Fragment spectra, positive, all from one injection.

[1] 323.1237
[220.1338 3] C13H18NO2+; [245.0923 3] C13H13N2O3+ loss of C2H6O3; [259.1076 3] C14H15N2O3+ loss of CH2O2 + H2O; [261.1236 3] C14H17N2O3+ loss of CH2O3; [263.1029 4] C13H15N2O4+ loss of C2H4O2; [277.1192 7] C14H17N2O4+ loss of CH2O2; [287.1028 2] C15H15N2O4+ loss of 2 H2O; [291.0976 3] C14H15N2O5+ loss of CH4O; [295.1297 3] C14H19N2O5+ loss of CO; [303.3308 3]
[305.1137 12] C15H17N2O5+ loss of H2O; [305.1489 7]; [306.0977 2] C15H16NO6+ loss of NH3; [323.1242 100] precursor
What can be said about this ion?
Ion formula probably C15H19N2O6+. Eluted at 2.6 min.

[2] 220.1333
[160.0760 1] C10H10NO+ loss of C3H8O; [174.0917 2] C11H12NO+ loss of C2H6O; [176.1077 1] C11H14NO+ loss of C2H4O; [178.0870 1] C10H12NO2+ loss of C3H6; [188.0709 1]; [188.1072 2] C12H14NO+ loss of CH4O; [192.0658 2]; [192.1020 2] C11H14NO2+ loss of C2H4; [196.9040 1]; [196.9329 1]
[202.0860 3]; [202.1227 1] C13H16NO+ loss of H2O; [214.9148 2]; [220.1334 100] precursor
Which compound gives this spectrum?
Composition C13H18NO2+; not identified further. Eluted at 2.6 min.

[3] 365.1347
[75.0272 4]; [229.0870 3] C14H13O3+; [287.1030 3] C15H15N2O4+ loss of C2H6O3; [301.1201 3] C16H17N2O4+ loss of CH2O2 + H2O; [302.1036 3] C16H16NO5+ loss of CH5NO2; [303.3407 5]; [305.1141 3] C15H17N2O5+ loss of C2H4O2; [319.1303 7] C16H19N2O5+ loss of CH2O2; [329.1141 4] C17H17N2O5+ loss of 2 H2O; [333.1092 4] C16H17N2O6+ loss of CH4O
[347.0904 3]; [347.1250 20] C17H19N2O6+ loss of H2O; [347.1621 6]; [365.1357 100] precursor
What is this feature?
Ion formula probably C17H21N2O7+. Eluted at 2.7 min.
Candidates for C17H20N2O7 [M+H]+, with the chance of each: CC1(C(=O)O)CCCC2(C)c3c(cc([N+](=O)[O-])c(O)c3[N+](=O)[O-])CCC12, p=42%; not listed, p=58%

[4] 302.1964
[62.0608 5] C2H8NO+; [102.0918 74] C5H12NO+; [123.1171 28] C9H15+; [302.1958 100] precursor
Identity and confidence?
Tentatively CC1(C)CC(OC(=O)CCC(=O)O)CC(C)(C)N1CCO (C15H27NO5, [M+H]+). Eluted at 2.7 min.
Candidates for C15H27NO5 [M+H]+, with the chance of each: CC1(C)CC(OC(=O)CCC(=O)O)CC(C)(C)N1CCO, p=63%; CC1(C)CC(O)CC(C)(C)N1CCOC(=O)CCC(=O)O, p=5%; CCON1C(C)(C)CC(OC(=O)CCC(=O)O)CC1(C)C, p=4%; CC(O)N1C(C)(C)CC(OC(=O)CCC(=O)O)CC1(C)C, p=3%; not listed, p=25%

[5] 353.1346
[160.0973 5] C7H14NO3+; [290.1026 3] C15H16NO5+ loss of CH5NO2; [291.1347 4] C15H19N2O4+ loss of CH2O3; [293.1129 4]; [303.0977 4] C15H15N2O5+ loss of CH6O2; [303.3442 3]; [307.0973 3]; [307.1293 10] C15H19N2O5+ loss of CH2O2; [309.1452 3] C15H21N2O5+ loss of CO2; [317.1141 8] C16H17N2O5+ loss of 2 H2O
[335.0917 4]; [335.1243 20] C16H19N2O6+ loss of H2O; [335.1621 7]; [353.1354 100] precursor
Annotation?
Ion formula probably C16H21N2O7+. A better scan would help confirm this. Eluted at 2.7 min.

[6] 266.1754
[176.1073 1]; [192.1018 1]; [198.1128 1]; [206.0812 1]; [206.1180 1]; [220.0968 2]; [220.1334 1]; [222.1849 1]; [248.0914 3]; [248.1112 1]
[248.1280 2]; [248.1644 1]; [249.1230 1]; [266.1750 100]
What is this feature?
Composition C15H24NO3+; not identified further. A better scan would help confirm this. Eluted at 2.7 min.

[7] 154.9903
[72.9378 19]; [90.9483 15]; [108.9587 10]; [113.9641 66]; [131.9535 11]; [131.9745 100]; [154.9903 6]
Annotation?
Reads as inorganic or metal-containing ion. Eluted at 2.7 min.

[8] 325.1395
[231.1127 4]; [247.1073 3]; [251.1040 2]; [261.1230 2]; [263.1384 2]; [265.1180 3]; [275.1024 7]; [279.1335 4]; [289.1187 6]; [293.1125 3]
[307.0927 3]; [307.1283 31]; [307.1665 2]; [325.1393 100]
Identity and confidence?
Likely formula C15H20N2O6 ([M+H]+, ion C15H21N2O6+). Eluted at 2.7 min.

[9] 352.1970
[74.0605 9] C3H8NO+; [88.0760 16] C4H10NO+; [118.0861 12] C5H12NO2+; [144.1015 12] C7H14NO2+; [160.0969 100] C7H14NO3+; [264.0863 7]; [303.3295 9]; [306.0962 14]; [306.1318 12]; [307.1219 22]
[320.1704 53] C14H26NO7+ loss of CH4O; [334.0893 16]; [334.1273 15]; [334.1636 18]
Which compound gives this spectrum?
Ion formula probably C15H30NO8+. Eluted at 2.8 min.

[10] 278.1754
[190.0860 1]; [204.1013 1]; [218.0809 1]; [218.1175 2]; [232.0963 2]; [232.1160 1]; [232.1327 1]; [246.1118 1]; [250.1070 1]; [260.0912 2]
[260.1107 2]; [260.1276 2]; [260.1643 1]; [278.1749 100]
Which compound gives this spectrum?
Ion formula probably C16H24NO3+. Eluted at 2.8 min.

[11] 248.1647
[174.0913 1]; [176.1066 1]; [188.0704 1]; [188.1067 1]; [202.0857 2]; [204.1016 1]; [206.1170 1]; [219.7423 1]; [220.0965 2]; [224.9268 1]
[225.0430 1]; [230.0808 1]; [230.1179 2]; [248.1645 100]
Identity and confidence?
Composition C15H22NO2+; not identified further. This ion alone may not settle the call. Eluted at 2.8 min.

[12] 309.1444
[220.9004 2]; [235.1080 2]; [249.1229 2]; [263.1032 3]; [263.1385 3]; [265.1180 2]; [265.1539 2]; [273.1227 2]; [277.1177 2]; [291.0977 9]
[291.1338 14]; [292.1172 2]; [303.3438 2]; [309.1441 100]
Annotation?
Composition C15H21N2O5+; not identified further. A better scan would help confirm this. Eluted at 2.8 min.

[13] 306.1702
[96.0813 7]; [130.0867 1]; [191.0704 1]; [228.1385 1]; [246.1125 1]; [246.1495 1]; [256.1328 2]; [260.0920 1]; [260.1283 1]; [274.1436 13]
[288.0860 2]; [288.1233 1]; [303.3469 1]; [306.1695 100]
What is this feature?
Ion formula probably C17H24NO4+. Eluted at 2.8 min.

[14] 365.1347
[220.9271 5]; [301.1197 3] C16H17N2O4+ loss of CH2O2 + H2O; [303.1338 3] C16H19N2O4+ loss of CH2O3; [303.3270 4]; [303.3472 3]; [305.1137 3] C15H17N2O5+ loss of C2H4O2; [319.0939 5] C15H15N2O6+ loss of C2H6O; [319.1289 7] C16H19N2O5+ loss of CH2O2; [329.1131 4] C17H17N2O5+ loss of 2 H2O; [337.1392 3] C16H21N2O6+ loss of CO
[347.0878 3]; [347.1246 22] C17H19N2O6+ loss of H2O; [347.1607 6]; [365.1343 100] precursor
Best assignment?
Ion formula probably C17H21N2O7+. Eluted at 2.8 min.

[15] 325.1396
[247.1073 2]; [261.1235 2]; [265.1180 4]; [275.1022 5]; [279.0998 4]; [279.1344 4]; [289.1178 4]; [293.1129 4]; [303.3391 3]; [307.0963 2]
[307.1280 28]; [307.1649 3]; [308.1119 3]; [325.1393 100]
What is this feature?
Likely formula C15H20N2O6 ([M+H]+, ion C15H21N2O6+). Eluted at 2.8 min.

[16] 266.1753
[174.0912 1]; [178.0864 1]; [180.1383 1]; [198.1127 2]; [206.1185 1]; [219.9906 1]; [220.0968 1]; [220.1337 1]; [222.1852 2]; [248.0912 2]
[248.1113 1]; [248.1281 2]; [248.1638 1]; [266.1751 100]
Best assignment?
Ion formula probably C15H24NO3+. Eluted at 2.8 min.

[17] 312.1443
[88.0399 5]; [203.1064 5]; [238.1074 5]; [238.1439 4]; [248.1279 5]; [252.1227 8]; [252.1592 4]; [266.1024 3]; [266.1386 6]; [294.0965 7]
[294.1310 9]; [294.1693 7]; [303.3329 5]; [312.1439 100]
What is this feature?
Composition C15H22NO6+; not identified further. Eluted at 2.9 min.

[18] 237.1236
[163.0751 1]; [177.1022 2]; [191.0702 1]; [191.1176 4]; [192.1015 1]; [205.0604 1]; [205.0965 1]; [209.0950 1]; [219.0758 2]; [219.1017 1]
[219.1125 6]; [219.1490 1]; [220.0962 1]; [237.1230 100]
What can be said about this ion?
Composition C12H17N2O3+; not identified further. Eluted at 2.9 min.

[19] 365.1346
[301.1188 4] C16H17N2O4+ loss of CH2O2 + H2O; [302.1006 3]; [303.1342 4] C16H19N2O4+ loss of CH2O3; [303.3388 8]; [305.1142 6] C15H17N2O5+ loss of C2H4O2; [319.1310 10] C16H19N2O5+ loss of CH2O2; [321.1444 5] C16H21N2O5+ loss of CO2; [329.1156 4] C17H17N2O5+ loss of 2 H2O; [333.1084 4] C16H17N2O6+ loss of CH4O; [337.1046 3] C15H17N2O7+ loss of C2H4
[347.0876 5]; [347.1249 22] C17H19N2O6+ loss of H2O; [347.1604 6]; [365.1344 100] precursor
Annotation?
Ion formula probably C17H21N2O7+. A better scan would help confirm this. Eluted at 2.9 min.

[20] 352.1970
[88.0762 13] C4H10NO+; [142.0857 7]; [160.0969 100] C7H14NO3+; [174.1125 16] C8H16NO3+; [303.3308 8]; [306.0968 11]; [306.1140 5]; [306.1325 6]; [306.1691 5]; [307.1212 7]
[320.1709 17] C14H26NO7+ loss of CH4O; [334.0908 11]; [334.1260 16]; [334.1641 6]
Annotation?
Ion formula probably C15H30NO8+. Eluted at 3.0 min.

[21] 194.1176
[58.0659 2] C3H8N+; [121.0891 1]; [134.0603 1] C8H8NO+ loss of C3H8O; [134.0968 1] C9H12N+ loss of C2H4O2; [135.0442 9] C8H7O2+ loss of C3H9N; [148.0761 1] C9H10NO+ loss of C2H6O; [152.0709 1] C8H10NO2+ loss of C3H6; [162.0912 1] C10H12NO+ loss of CH4O; [166.0862 1] C9H12NO2+ loss of C2H4; [171.0142 1]
[176.0708 3]; [176.1072 3] C11H14NO+ loss of H2O; [176.1437 1]; [194.1180 100] precursor
Identity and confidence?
Likely formula C11H15NO2 ([M+H]+, ion C11H16NO2+). A better scan would help confirm this. Eluted at 3.0 min.

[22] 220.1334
[146.0965 1] C10H12N+ loss of C3H6O2; [160.0757 1] C10H10NO+ loss of C3H8O; [174.0914 2] C11H12NO+ loss of C2H6O; [176.1070 1] C11H14NO+ loss of C2H4O; [178.0860 1] C10H12NO2+ loss of C3H6; [188.1071 1] C12H14NO+ loss of CH4O; [192.0655 1]; [192.1019 2] C11H14NO2+ loss of C2H4; [196.9042 1]; [196.9321 1]
[202.0859 3]; [202.1225 1] C13H16NO+ loss of H2O; [214.9143 2]; [220.1333 100] precursor
What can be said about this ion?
Composition C13H18NO2+; not identified further. Eluted at 3.0 min.

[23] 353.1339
[160.0970 4] C7H14NO3+; [161.1001 4]; [289.1191 3] C15H17N2O4+ loss of CH2O2 + H2O; [291.1355 3] C15H19N2O4+ loss of CH2O3; [293.1133 5] C14H17N2O5+ loss of C2H4O2; [303.3383 3]; [307.0966 5]; [307.1314 8]; [308.1136 4] C15H18NO6+ loss of CH3NO; [309.1449 3] C15H21N2O5+ loss of CO2
[321.1087 5] C15H17N2O6+ loss of CH4O; [335.1246 20] C16H19N2O6+ loss of H2O; [335.1611 6]; [353.1347 100] precursor
Best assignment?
Ion formula probably C16H21N2O7+. A better scan would help confirm this. Eluted at 3.0 min.

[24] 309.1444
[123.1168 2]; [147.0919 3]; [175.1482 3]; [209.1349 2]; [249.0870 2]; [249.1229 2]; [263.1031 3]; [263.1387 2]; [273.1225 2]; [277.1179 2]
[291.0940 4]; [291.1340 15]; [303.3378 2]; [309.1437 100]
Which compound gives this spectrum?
Mass differences fit H2O to 291.1340, C2H6O to 263.1031, C6H10O5 to 147.0919. Candidate ion formulas, none certain: C15H21N2O5+ 0.91. Top candidate: [M+H]+ of C15H20N2O5. Assuming C15H21N2O5+: peaks explained: 291.1340 C15H19N2O4+, 263.1031 C13H15N2O4+, 249.0870 C12H13N2O4+, 175.1482 C13H19+, 147.0919 C9H11N2+, 123.1168 C9H15+. Eluted at 3.1 min.

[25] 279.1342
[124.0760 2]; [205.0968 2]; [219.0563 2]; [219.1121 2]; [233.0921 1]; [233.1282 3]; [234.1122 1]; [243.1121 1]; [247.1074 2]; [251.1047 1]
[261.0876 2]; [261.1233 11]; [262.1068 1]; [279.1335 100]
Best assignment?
Composition C14H19N2O4+; not identified further. Eluted at 3.1 min.

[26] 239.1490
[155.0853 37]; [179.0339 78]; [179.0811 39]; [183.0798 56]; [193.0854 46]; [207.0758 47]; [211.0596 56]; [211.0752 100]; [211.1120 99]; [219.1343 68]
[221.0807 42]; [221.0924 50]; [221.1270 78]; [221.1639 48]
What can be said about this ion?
Unassigned. Eluted at 3.1 min.

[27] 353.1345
[279.1353 3] C14H19N2O4+ loss of C2H2O3; [289.1183 5] C15H17N2O4+ loss of CH2O2 + H2O; [291.1352 4] C15H19N2O4+ loss of CH2O3; [293.1147 4] C14H17N2O5+ loss of C2H4O2; [303.3416 6]; [307.0968 3]; [307.1296 9] C15H19N2O5+ loss of CH2O2; [309.1455 3] C15H21N2O5+ loss of CO2; [317.1140 4] C16H17N2O5+ loss of 2 H2O; [321.1078 3]
[335.0877 6]; [335.1241 17] C16H19N2O6+ loss of H2O; [335.1614 5]; [353.1347 100] precursor
Annotation?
Ion formula probably C16H21N2O7+. A better scan would help confirm this. Eluted at 3.1 min.

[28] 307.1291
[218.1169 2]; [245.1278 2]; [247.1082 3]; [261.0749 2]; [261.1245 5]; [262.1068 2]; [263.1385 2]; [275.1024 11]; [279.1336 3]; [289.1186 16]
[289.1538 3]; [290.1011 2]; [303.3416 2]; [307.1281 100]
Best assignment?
Composition C15H19N2O5+; not identified further. Eluted at 3.2 min.

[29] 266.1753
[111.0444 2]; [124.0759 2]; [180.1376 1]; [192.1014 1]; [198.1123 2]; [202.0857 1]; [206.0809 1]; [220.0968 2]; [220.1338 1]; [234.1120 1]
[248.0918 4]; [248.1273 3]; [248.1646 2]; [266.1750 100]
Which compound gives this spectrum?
Ion formula probably C15H24NO3+. Eluted at 3.2 min.

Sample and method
Listed for the study as a whole: Synechococcus, environmental samples
MS platform: Orbitrap QExactive HF
Preparation in this study: Solid-phase extracted DOM and algal extracts, reversed-phase LC, Orbitrap Q Exactive HF, positive mode MS2.
Material: mixture of algal extract and marine DOM
Dataset: DOM Interlab-LCMS 2021 - lab15
